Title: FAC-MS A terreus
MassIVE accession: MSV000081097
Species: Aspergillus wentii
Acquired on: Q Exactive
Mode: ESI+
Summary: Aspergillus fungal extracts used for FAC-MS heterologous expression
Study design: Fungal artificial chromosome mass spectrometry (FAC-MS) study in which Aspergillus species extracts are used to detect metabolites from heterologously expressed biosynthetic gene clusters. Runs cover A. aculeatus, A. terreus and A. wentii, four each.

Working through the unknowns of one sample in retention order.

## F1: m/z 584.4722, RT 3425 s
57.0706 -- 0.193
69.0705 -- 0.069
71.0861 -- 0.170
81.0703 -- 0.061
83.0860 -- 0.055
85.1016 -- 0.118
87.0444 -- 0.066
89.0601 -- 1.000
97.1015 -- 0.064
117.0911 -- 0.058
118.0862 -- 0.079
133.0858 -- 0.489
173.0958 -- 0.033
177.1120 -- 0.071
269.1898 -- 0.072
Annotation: Small ions: 133.0858 C6H13O3+, 118.0862 C5H12NO2+, 117.0911 C6H13O2+.

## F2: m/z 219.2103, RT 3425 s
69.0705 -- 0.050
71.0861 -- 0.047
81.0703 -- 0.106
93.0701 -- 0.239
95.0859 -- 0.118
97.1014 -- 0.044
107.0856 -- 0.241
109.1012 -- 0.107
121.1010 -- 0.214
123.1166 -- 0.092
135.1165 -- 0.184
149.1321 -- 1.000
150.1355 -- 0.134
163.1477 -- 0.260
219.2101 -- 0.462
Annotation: Small ions: 163.1477 C12H19+, 149.1321 C11H17+, 135.1165 C10H15+, 123.1166 C9H15+, 109.1012 C8H13+, 107.0856 C8H11+, 95.0859 C7H11+, 93.0701 C7H9+.

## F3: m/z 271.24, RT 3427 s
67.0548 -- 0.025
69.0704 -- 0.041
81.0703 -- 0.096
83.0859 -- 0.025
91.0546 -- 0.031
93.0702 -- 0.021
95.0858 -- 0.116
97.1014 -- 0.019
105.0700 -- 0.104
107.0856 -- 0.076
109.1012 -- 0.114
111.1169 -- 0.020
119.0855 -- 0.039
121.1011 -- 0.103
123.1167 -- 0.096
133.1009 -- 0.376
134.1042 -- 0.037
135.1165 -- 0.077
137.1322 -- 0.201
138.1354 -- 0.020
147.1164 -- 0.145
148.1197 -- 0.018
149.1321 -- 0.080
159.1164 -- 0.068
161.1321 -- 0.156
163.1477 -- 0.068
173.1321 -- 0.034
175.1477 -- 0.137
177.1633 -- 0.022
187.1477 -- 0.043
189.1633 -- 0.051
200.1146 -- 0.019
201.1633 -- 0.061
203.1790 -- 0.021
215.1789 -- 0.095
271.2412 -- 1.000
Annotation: Small ions: 173.1321 C13H17+, 163.1477 C12H19+, 161.1321 C12H17+, 159.1164 C12H15+, 149.1321 C11H17+, 147.1164 C11H15+, 137.1322 C10H17+, 135.1165 C10H15+, 133.1009 C10H13+, 123.1167 C9H15+, 119.0855 C9H11+, 111.1169 C8H15+, 109.1012 C8H13+, 107.0856 C8H11+, 97.1014 C7H13+, 95.0858 C7H11+, 93.0702 C7H9+.

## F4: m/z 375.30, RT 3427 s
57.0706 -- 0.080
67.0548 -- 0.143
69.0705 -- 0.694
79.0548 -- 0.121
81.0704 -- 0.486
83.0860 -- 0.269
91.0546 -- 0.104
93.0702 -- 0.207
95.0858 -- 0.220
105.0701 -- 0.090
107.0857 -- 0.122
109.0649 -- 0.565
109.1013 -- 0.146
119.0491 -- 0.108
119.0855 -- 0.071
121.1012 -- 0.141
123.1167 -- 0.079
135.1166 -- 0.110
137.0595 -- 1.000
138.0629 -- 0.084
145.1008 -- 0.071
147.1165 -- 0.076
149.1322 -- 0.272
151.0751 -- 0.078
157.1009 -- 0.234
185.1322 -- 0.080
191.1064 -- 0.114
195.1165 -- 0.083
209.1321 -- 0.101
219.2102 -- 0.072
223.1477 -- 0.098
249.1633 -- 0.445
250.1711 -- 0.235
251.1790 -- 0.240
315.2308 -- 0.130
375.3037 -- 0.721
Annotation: Small ions: 157.1009 C12H13+, 151.0751 C9H11O2+, 149.1322 C11H17+, 147.1165 C11H15+, 145.1008 C11H13+, 137.0595 C8H9O2+, 135.1166 C10H15+, 123.1167 C9H15+, 119.0855 C9H11+, 109.1013 C8H13+, 109.0649 C7H9O+, 107.0857 C8H11+, 105.0701 C8H9+, 95.0858 C7H11+, 93.0702 C7H9+, 91.0546 C7H7+.

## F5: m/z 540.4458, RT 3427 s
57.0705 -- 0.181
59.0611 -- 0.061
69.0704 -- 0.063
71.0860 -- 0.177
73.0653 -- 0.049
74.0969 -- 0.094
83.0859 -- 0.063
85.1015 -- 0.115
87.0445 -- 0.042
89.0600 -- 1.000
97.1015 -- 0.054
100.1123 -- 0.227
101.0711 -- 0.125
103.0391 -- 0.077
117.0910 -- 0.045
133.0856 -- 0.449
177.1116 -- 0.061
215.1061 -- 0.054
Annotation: Small ions: 133.0856 C6H13O3+, 103.0391 C4H7O3+, 101.0711 C4H9N2O+, 100.1123 C6H14N+, 97.1015 C7H13+, 89.0600 C4H9O2+, 85.1015 C6H13+.

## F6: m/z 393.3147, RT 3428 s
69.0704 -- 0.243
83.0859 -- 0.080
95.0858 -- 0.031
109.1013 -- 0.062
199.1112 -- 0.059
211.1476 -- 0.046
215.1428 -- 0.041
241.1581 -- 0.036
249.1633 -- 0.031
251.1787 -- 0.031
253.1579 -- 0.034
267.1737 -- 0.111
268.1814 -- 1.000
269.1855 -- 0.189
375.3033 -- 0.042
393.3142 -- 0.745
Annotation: Small ions: 109.1013 C8H13+.

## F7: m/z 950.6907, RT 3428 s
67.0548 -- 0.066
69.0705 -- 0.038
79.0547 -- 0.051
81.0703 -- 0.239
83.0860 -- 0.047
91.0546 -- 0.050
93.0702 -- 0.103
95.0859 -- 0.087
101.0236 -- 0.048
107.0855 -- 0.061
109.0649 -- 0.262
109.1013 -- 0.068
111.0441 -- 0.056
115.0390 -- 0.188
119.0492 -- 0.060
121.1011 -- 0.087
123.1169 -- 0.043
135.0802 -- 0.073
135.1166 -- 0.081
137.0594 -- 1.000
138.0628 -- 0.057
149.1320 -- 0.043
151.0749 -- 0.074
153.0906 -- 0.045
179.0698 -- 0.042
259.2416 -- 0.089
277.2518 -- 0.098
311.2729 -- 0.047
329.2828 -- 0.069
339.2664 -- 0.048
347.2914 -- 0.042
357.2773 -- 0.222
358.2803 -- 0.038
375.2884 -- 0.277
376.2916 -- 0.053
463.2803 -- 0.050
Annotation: Small ions: 137.0594 C8H9O2+, 135.1166 C10H15+, 135.0802 C9H11O+, 115.0390 C5H7O3+, 111.0441 C6H7O2+, 109.1013 C8H13+, 109.0649 C7H9O+, 107.0855 C8H11+.

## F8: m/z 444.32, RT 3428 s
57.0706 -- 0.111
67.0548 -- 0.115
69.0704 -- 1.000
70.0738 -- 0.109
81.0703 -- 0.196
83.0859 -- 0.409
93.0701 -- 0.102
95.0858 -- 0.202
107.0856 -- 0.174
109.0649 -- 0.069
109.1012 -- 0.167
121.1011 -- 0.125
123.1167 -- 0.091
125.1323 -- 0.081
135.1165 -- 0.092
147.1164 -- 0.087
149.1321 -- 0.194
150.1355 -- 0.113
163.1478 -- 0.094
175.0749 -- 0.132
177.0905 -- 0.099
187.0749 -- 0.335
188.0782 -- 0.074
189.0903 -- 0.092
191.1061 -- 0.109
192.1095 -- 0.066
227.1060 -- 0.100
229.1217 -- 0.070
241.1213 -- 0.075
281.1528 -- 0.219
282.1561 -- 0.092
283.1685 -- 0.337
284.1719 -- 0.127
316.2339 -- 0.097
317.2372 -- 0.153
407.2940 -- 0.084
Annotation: Small ions: 163.1478 C12H19+, 149.1321 C11H17+, 147.1164 C11H15+, 135.1165 C10H15+, 125.1323 C9H17+, 123.1167 C9H15+, 109.1012 C8H13+, 109.0649 C7H9O+, 107.0856 C8H11+, 95.0858 C7H11+, 93.0701 C7H9+.

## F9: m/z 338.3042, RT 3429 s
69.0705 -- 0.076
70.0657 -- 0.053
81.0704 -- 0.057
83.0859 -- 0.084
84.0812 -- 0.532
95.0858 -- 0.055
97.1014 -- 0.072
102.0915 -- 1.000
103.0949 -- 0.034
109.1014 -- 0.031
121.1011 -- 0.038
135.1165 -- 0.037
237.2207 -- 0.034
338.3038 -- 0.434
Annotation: Small ions: 102.0915 C5H12NO+, 97.1014 C7H13+, 95.0858 C7H11+.

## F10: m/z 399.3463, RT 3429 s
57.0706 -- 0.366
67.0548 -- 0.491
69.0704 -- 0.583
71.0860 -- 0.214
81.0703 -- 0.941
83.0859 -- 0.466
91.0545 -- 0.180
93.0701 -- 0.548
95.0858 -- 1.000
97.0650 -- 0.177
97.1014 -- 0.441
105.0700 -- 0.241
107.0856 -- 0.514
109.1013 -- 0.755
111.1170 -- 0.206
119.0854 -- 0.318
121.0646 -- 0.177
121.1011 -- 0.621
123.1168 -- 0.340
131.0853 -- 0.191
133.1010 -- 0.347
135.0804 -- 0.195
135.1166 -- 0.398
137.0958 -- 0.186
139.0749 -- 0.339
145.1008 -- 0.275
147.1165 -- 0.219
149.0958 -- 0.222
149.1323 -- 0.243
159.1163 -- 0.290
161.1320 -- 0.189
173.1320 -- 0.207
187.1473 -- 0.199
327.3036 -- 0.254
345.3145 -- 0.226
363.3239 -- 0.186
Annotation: Small ions: 173.1320 C13H17+, 161.1320 C12H17+, 159.1163 C12H15+, 149.1323 C11H17+, 149.0958 C10H13O+, 147.1165 C11H15+, 145.1008 C11H13+, 137.0958 C9H13O+, 135.1166 C10H15+, 135.0804 C9H11O+, 133.1010 C10H13+, 131.0853 C10H11+, 123.1168 C9H15+, 121.0646 C8H9O+, 119.0854 C9H11+, 111.1170 C8H15+, 109.1013 C8H13+, 107.0856 C8H11+, 105.0700 C8H9+, 97.1014 C7H13+, 97.0650 C6H9O+, 95.0858 C7H11+, 93.0701 C7H9+, 91.0545 C7H7+.

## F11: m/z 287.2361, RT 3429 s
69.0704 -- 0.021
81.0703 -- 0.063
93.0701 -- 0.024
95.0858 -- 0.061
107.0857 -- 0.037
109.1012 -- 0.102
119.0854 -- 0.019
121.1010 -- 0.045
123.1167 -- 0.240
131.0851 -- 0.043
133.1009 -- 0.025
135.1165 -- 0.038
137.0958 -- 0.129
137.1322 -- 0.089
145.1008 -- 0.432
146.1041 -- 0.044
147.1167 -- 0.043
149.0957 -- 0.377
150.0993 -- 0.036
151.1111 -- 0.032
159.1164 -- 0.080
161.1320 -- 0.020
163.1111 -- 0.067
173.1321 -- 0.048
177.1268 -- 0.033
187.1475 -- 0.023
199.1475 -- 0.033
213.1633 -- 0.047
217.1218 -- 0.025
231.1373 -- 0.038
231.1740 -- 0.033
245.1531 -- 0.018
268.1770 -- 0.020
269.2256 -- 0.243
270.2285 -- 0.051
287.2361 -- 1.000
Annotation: Small ions: 173.1321 C13H17+, 163.1111 C11H15O+, 159.1164 C12H15+, 151.1111 C10H15O+, 149.0957 C10H13O+, 147.1167 C11H15+, 145.1008 C11H13+, 137.1322 C10H17+, 137.0958 C9H13O+, 135.1165 C10H15+, 133.1009 C10H13+, 131.0851 C10H11+, 123.1167 C9H15+, 109.1012 C8H13+, 107.0857 C8H11+, 95.0858 C7H11+, 93.0701 C7H9+.

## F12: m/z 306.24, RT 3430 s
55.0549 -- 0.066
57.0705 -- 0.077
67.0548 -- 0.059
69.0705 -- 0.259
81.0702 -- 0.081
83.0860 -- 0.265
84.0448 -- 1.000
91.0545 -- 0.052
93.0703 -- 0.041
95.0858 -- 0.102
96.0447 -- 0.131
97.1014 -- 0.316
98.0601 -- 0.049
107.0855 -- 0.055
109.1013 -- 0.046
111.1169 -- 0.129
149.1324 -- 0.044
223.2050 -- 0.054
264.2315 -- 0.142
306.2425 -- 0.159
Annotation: Small ions: 111.1169 C8H15+, 97.1014 C7H13+, 96.0447 C5H6NO+, 95.0858 C7H11+, 91.0545 C7H7+, 81.0702 C6H9+.

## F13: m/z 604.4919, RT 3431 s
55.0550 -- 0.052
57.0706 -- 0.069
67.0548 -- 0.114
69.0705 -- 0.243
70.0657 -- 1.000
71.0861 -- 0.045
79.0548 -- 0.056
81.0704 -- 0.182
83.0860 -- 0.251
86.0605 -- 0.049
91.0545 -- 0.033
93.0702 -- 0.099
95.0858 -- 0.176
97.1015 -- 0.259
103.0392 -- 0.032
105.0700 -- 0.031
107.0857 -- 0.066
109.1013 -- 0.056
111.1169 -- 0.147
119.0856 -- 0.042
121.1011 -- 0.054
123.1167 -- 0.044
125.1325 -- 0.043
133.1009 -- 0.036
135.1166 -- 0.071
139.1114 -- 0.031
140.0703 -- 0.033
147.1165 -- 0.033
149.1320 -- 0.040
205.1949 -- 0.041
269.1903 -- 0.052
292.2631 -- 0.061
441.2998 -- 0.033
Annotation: Small ions: 135.1166 C10H15+, 111.1169 C8H15+, 109.1013 C8H13+, 107.0857 C8H11+, 97.1015 C7H13+, 95.0858 C7H11+, 93.0702 C7H9+.

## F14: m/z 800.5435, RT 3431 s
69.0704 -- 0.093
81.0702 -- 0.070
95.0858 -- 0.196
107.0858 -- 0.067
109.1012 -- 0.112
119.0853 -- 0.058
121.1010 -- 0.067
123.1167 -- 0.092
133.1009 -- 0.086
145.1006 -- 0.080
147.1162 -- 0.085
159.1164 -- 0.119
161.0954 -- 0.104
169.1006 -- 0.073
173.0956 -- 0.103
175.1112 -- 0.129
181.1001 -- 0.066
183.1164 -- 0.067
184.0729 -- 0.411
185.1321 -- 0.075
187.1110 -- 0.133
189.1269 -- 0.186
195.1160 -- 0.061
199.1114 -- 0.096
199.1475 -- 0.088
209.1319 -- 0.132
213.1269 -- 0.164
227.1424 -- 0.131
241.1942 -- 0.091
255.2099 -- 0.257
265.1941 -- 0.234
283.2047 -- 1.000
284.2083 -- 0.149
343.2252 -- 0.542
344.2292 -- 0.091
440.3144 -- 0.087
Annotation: Small ions: 169.1006 C13H13+, 159.1164 C12H15+, 147.1162 C11H15+, 145.1006 C11H13+, 133.1009 C10H13+, 123.1167 C9H15+, 119.0853 C9H11+, 109.1012 C8H13+, 107.0858 C8H11+, 95.0858 C7H11+, 81.0702 C6H9+.

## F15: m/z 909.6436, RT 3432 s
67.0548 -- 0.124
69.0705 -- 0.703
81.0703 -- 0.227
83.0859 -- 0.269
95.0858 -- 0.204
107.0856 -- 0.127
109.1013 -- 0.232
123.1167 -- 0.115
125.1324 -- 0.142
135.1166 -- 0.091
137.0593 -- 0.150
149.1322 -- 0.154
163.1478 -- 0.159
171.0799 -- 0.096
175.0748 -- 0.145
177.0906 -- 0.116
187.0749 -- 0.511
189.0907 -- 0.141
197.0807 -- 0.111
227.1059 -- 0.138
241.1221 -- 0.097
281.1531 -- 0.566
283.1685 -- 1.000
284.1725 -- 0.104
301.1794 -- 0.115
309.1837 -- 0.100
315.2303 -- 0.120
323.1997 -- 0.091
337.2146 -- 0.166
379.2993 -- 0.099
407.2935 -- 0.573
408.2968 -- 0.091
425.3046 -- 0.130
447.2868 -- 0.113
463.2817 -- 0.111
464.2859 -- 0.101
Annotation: Small ions: 171.0799 C12H11O+, 163.1478 C12H19+, 149.1322 C11H17+, 135.1166 C10H15+, 125.1324 C9H17+, 123.1167 C9H15+, 109.1013 C8H13+, 107.0856 C8H11+, 95.0858 C7H11+.

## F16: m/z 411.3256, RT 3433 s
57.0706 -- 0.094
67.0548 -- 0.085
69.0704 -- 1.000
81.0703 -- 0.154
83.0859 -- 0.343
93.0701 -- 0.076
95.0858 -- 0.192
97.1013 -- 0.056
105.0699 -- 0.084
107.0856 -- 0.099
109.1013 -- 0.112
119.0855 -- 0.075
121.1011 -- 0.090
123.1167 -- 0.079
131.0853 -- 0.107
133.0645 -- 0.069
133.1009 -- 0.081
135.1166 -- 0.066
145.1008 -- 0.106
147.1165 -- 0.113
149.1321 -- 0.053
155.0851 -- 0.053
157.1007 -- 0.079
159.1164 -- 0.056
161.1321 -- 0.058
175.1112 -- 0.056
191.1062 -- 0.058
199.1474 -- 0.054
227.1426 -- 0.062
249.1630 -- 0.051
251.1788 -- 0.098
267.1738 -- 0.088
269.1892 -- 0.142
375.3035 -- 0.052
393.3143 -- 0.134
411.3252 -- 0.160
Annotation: Small ions: 161.1321 C12H17+, 159.1164 C12H15+, 157.1007 C12H13+, 155.0851 C12H11+, 149.1321 C11H17+, 147.1165 C11H15+, 145.1008 C11H13+, 135.1166 C10H15+, 133.1009 C10H13+, 131.0853 C10H11+, 123.1167 C9H15+, 119.0855 C9H11+, 109.1013 C8H13+, 107.0856 C8H11+, 105.0699 C8H9+, 97.1013 C7H13+, 95.0858 C7H11+, 93.0701 C7H9+.
